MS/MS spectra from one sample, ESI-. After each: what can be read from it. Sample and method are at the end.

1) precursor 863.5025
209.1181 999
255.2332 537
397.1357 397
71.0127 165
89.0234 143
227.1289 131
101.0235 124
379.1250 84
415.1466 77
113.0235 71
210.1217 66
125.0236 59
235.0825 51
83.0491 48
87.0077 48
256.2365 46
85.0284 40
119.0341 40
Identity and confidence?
Fragment formulas: 397.1357 C15H25O12-, 255.2332 C16H31O2-, 209.1181 C12H17O3-. Ion formula probably C43H75O17-. Energy setting: 27.5.

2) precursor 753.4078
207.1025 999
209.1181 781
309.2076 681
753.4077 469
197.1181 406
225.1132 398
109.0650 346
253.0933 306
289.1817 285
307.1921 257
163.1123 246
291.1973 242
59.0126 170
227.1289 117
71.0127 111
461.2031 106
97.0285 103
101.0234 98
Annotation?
Main product ions: 309.2076 C18H29O4-, 209.1181 C12H17O3-, 207.1025 C12H15O3-, 197.1181 C11H17O3-. C39H61O14-; most likely C39H62O14 as [M-H]-. No structure assigned. Energy setting: 27.5.

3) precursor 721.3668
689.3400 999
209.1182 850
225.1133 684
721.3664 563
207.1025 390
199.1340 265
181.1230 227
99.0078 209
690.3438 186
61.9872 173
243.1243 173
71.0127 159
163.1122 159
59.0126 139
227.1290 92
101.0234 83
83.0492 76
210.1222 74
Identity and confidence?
Fragment formulas: 689.3400 C33H53O15-, 225.1133 C12H17O4-, 209.1182 C12H17O3-, 207.1025 C12H15O3-, 199.1340 C11H19O3-, 181.1230 C11H17O2-. Ion formula probably C34H57O16-. Energy setting: 27.5.

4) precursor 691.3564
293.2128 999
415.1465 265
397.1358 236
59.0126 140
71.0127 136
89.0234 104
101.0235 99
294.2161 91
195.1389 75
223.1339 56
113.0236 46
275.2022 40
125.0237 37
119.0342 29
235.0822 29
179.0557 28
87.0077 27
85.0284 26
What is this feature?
Peaks explained: 415.1465 C15H27O13-, 397.1358 C15H25O12-, 293.2128 C18H29O3-, 275.2022 C18H27O2-, 223.1339 C13H19O3-, 195.1389 C12H19O2-. Ion formula probably C33H55O15-. Energy setting: 27.5.

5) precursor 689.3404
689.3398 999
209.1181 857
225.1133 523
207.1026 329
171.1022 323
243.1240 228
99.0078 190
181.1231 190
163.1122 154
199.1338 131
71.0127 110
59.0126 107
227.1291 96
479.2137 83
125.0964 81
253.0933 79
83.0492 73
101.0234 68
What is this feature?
Peaks explained: 243.1240 C12H19O5-, 225.1133 C12H17O4-, 209.1181 C12H17O3-, 207.1026 C12H15O3-, 181.1231 C11H17O2-, 171.1022 C9H15O3-. A weak lead: MGDG 24:4;O5, C33H54O15, [M-H]-. Energy setting: 27.5.

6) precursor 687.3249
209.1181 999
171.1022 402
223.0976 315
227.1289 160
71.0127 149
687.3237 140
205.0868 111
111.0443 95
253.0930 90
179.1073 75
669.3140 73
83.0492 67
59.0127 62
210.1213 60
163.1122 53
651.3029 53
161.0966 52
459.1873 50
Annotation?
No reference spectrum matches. Formula candidates: C34H47N4O11-, score 0.17. Energy setting: 27.5.

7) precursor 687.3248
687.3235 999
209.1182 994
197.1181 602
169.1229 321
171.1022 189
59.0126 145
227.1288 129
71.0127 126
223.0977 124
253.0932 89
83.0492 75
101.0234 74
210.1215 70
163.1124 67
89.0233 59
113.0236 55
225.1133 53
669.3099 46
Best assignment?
Fragment formulas: 209.1182 C12H17O3-, 197.1181 C11H17O3-, 171.1022 C9H15O3-, 169.1229 C10H17O2-. C33H51O15-; most likely C33H52O15 as [M-H]-. No structure assigned. Energy setting: 27.5.

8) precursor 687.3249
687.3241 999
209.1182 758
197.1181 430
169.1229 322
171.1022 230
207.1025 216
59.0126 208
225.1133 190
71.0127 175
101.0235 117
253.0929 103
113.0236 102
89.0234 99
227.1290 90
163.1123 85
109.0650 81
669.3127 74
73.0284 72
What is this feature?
Fragment formulas: 209.1182 C12H17O3-, 197.1181 C11H17O3-, 171.1022 C9H15O3-, 169.1229 C10H17O2-. C33H51O15-; most likely C33H52O15 as [M-H]-. No structure assigned. Energy setting: 27.5.

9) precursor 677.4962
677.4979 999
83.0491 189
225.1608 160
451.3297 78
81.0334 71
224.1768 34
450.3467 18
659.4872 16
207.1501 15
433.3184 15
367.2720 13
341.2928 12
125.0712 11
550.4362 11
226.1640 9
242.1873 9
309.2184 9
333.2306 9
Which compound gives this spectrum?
Main product ions: 659.4872 C36H63N6O5-, 451.3297 C24H43N4O4-, 450.3467 C24H44N5O3-, 225.1608 C12H21N2O2-, 224.1768 C12H22N3O-, 207.1501 C12H19N2O-. Ion formula probably C36H65N6O6-. Energy setting: 27.5.

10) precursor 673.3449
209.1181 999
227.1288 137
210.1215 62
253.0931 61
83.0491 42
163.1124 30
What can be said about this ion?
Main product ions: 253.0931 C9H17O8-, 227.1288 C12H19O4-, 209.1181 C12H17O3-. Likely the lipid MGDG 24:4;O4 (C33H54O14, [M-H]-). Energy setting: 27.5.

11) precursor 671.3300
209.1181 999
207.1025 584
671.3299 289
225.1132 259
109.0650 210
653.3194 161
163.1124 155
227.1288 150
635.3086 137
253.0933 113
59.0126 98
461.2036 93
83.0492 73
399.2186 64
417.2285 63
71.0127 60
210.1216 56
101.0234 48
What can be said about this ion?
Peaks explained: 653.3194 C33H49O13-, 227.1288 C12H19O4-, 225.1132 C12H17O4-, 209.1181 C12H17O3-, 207.1025 C12H15O3-, 163.1124 C11H15O-. C33H51O14-; most likely C33H52O14 as [M-H]-. No structure assigned. Energy setting: 27.5.

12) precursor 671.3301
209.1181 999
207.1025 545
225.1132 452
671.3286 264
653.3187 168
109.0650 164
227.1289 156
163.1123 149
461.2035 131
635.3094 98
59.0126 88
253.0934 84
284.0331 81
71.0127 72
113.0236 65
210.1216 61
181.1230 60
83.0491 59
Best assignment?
Fragments: 225.1132 C12H17O4-, 209.1181 C12H17O3-, 207.1025 C12H15O3-. C33H51O14-; most likely C33H52O14 as [M-H]-. No structure assigned. Energy setting: 27.5.

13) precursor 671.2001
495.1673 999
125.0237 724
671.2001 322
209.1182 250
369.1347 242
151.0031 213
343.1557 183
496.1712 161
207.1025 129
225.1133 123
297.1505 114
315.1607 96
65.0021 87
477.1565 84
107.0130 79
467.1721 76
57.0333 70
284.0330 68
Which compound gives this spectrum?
Fragments: 495.1673 C27H27O9-, 369.1347 C21H21O6-, 343.1557 C20H23O5-, 209.1182 C12H17O3-. C33H35O15-; most likely C33H36O15 as [M-H]-. No structure assigned. Energy setting: 27.5.

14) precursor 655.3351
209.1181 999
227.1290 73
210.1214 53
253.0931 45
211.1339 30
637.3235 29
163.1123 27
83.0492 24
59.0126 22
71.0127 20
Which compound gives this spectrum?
Main product ions: 253.0931 C9H17O8-, 227.1290 C12H19O4-, 209.1181 C12H17O3-. C33H51O13-; most likely C33H52O13 as [M-H]-. No structure assigned. Energy setting: 27.5.

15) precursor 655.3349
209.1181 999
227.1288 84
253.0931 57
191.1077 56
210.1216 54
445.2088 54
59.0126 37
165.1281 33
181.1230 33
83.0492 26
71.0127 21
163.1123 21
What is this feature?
Assigned ions: 445.2088 C21H33O10-, 253.0931 C9H17O8-, 227.1288 C12H19O4-, 209.1181 C12H17O3-, 191.1077 C12H15O2-. C33H51O13-; most likely C33H52O13 as [M-H]-. No structure assigned. Energy setting: 27.5.

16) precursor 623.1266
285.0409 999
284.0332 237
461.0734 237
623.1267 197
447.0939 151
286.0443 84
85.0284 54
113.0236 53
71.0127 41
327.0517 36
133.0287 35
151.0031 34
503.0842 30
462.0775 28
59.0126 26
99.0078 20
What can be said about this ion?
Fragment formulas: 461.0734 C21H17O12-, 285.0409 C15H9O6-. Tentatively Luteolin 7-glucuronide-3'-glucoside, O=C(O)C1OC(Oc2cc(O)c3c(=O)cc(-c4ccc(O)c(OC5OC(CO)C(O)C(O)C5O)c4)oc3c2)C(O)C(O)C1O or a related isomer (C27H28O17, [M-H]-). Likely class: Flavonoids. Energy setting: 27.5.
Structure candidates for C27H28O17 [M-H]-, most likely first: Luteolin 4'-glucoside 7-galacturonide, O=C(O)C1OC(Oc2cc(O)c3c(=O)cc(-c4ccc(OC5OC(CO)C(O)C(O)C5O)c(O)c4)oc3c2)C(O)C(O)C1O: 0.30; O=C(O)C1OC(Oc2cc(-c3cc(=O)c4c(O)cc(OC5OC(CO)C(O)C(O)C5O)cc4o3)ccc2O)C(O)C(O)C1O: 0.14; Luteolin 7-glucuronide-3'-glucoside, O=C(O)C1OC(Oc2cc(O)c3c(=O)cc(-c4ccc(O)c(OC5OC(CO)C(O)C(O)C5O)c4)oc3c2)C(O)C(O)C1O: 0.09; other: 0.47

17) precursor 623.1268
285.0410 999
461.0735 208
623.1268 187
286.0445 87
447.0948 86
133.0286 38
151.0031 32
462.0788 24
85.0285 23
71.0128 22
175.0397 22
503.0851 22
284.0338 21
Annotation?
Fragments: 461.0735 C21H17O12-, 447.0948 C21H19O11-, 285.0410 C15H9O6-. Tentatively Luteolin 7-glucuronide-3'-glucoside, O=C(O)C1OC(Oc2cc(O)c3c(=O)cc(-c4ccc(O)c(OC5OC(CO)C(O)C(O)C5O)c4)oc3c2)C(O)C(O)C1O or a related isomer (C27H28O17, [M-H]-). Likely class: Flavonoids. Energy setting: 27.5.
Structure candidates for C27H28O17 [M-H]-, most likely first: Luteolin 4'-glucoside 7-galacturonide, O=C(O)C1OC(Oc2cc(O)c3c(=O)cc(-c4ccc(OC5OC(CO)C(O)C(O)C5O)c(O)c4)oc3c2)C(O)C(O)C1O: 0.30; O=C(O)C1OC(Oc2cc(-c3cc(=O)c4c(O)cc(OC5OC(CO)C(O)C(O)C5O)cc4o3)ccc2O)C(O)C(O)C1O: 0.14; Luteolin 7-glucuronide-3'-glucoside, O=C(O)C1OC(Oc2cc(O)c3c(=O)cc(-c4ccc(O)c(OC5OC(CO)C(O)C(O)C5O)c4)oc3c2)C(O)C(O)C1O: 0.09; other: 0.47

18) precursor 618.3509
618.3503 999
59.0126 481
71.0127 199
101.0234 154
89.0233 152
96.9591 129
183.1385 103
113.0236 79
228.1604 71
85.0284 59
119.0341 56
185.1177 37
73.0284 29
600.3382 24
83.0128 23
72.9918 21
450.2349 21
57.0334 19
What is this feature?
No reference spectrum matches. No formula scored well. Energy setting: 27.5.

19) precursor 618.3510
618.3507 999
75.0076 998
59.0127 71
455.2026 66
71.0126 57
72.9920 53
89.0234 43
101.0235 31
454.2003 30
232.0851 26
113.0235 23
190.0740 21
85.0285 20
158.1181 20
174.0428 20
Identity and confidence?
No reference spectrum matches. No formula scored well. Energy setting: 27.5.

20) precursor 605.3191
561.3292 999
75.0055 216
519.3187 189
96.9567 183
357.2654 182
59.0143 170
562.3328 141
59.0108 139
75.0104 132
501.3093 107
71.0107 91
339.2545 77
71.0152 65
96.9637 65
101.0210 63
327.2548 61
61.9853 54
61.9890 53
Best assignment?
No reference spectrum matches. No formula scored well. Losses from the precursor: CO2 to 561.3292, C3H2O3 to 519.3187. Fragments with one fitting formula: 59.0143 C2H3O2-. Energy setting: 27.5.

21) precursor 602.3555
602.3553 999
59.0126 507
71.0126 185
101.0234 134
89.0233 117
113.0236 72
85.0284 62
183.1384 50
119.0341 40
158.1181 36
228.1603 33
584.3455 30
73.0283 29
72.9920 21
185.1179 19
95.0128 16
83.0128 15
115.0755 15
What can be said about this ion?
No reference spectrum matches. No formula scored well. Energy setting: 27.5.

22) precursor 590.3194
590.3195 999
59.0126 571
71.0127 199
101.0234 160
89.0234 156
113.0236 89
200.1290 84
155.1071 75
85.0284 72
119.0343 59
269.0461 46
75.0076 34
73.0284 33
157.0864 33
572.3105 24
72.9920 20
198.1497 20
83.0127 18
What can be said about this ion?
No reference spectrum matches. No formula scored well. Energy setting: 27.5.

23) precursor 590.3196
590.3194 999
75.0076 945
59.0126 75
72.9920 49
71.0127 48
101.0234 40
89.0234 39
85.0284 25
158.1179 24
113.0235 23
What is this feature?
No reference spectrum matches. No formula scored well. Energy setting: 27.5.

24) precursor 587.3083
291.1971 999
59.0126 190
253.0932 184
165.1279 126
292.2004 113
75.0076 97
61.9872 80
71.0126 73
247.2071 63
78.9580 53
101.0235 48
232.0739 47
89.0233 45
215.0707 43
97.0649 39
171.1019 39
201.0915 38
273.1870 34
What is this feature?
Ion formula probably C29H47O12-. This spectrum alone may not be enough to confirm it. Energy setting: 27.5.

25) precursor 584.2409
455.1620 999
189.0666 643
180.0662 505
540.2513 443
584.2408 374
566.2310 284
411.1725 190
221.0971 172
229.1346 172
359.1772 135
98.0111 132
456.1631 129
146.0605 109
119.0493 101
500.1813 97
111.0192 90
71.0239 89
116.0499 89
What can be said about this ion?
Peaks explained: 566.2310 C33H32N3O6-, 540.2513 C32H34N3O5-, 455.1620 C27H23N2O5-, 411.1725 C26H23N2O3-, 189.0666 C10H9N2O2-, 180.0662 C9H10NO3-. Ion formula probably C33H34N3O7-. Energy setting: 27.5.
Structure candidates for C33H35N3O7 [M-H]-, most likely first: CC(=O)NC(Cc1ccc(CC(=O)O)c(C(=O)O)c1)C(=O)NC1CCCCN(Cc2ccc(-c3ccccc3)cc2)C1=O: 0.43; other: 0.57

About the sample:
Species named by the depositors: Causonis japonica
Acquired on: Q Exactive
Dataset: Reference metabolome of Causonis japonica, several tissues, redundant spectra removed
